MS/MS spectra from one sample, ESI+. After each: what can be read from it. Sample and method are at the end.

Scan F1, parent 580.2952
95.0859;12 [C7H11+] | 107.0859;14 [C8H11+] | 109.0650;12 [C7H9O+] | 119.0861;13 [C9H11+] | 121.1013;12 [C9H13+] | 123.0807;12 [C8H11O+] | 133.1010;10 [C10H13+] | 145.1013;13 [C11H13+] | 155.0705;36 [C8H11O3+] | 159.0803;10 [C11H11O+] |
159.1166;9 [C12H15+] | 161.0959;12 [C11H13O+] | 163.1109;10 | 165.0908;11 [C10H13O2+] | 173.0810;100 [C8H13O4+] | 187.1118;13 [C13H15O+] | 199.1122;13 [C14H15O+] | 201.1272;10 [C14H17O+] | 205.1222;10 [C13H17O2+] | 217.1053;33 |
233.1161;10 | 245.1169;11 [C15H17O3+] | 247.1337;11 [C15H19O3+] | 345.1534;49 | 389.1803;22 [C18H29O9+] | 517.2266;28 | 527.2294;9 | 580.2921;20 [C26H46NO13+ precursor]
Call: C26H46NO13+; most likely C26H42O13 as [M+NH4]+. No structure assigned. This scan alone may not settle the call. RT = 7.3 min

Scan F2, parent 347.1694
81.0706;21 [C6H9+] | 95.0861;20 [C7H11+] | 105.0704;21 [C8H9+] | 107.0859;24 [C8H11+] | 111.0444;32 [C6H7O2+] | 119.0859;26 [C9H11+] | 129.0546;32 [C6H9O3+] | 133.1014;24 [C10H13+] | 143.0856;19 [C11H11+] | 145.1013;20 [C11H13+] |
147.0651;24 [C6H11O4+] | 157.1014;20 [C12H13+] | 159.1171;20 [C12H15+] | 173.0964;20 [C12H13O+] | 175.1114;21 [C12H15O+] | 199.1123;22 [C14H15O+] | 201.1121;43 [C10H17O4+] | 241.1589;25 | 255.1392;22 | 259.1696;20 |
269.1538;27 | 283.1692;52 | 287.1638;30 | 301.1440;22 | 301.1802;76 | 311.1641;30 | 329.1380;31 | 329.1748;100
Call: Ion formula probably C16H27O8+. RT = 7.4 min

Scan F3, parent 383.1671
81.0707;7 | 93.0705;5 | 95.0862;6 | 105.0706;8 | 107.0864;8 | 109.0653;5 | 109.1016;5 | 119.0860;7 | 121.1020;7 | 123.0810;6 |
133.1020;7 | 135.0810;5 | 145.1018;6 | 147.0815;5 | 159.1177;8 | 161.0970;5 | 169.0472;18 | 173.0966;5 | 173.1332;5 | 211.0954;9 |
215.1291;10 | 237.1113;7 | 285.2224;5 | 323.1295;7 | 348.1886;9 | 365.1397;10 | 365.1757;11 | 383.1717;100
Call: Fragments with one fitting formula: 173.1332 C13H17+, 145.1018 C11H13+, 123.0810 C8H11O+, 119.0860 C9H11+, 109.1016 C8H13+, 109.0653 C7H9O+, 95.0862 C7H11+, 93.0705 C7H9+. No confident formula. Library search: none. RT = 7.4 min

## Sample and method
Source given for the study: environmental samples
Acquired on: Q Exactive
Preparation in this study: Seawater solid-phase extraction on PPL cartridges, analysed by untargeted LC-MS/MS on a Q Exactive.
Study design: Coastal seawater samples from Algoa Bay, South Africa, collected in 2019, were extracted and profiled by untargeted LC-MS/MS to characterise dissolved organic matter. Runs include DOM samples, Green and Salty sample groups, blanks and pooled QCs.
Sample: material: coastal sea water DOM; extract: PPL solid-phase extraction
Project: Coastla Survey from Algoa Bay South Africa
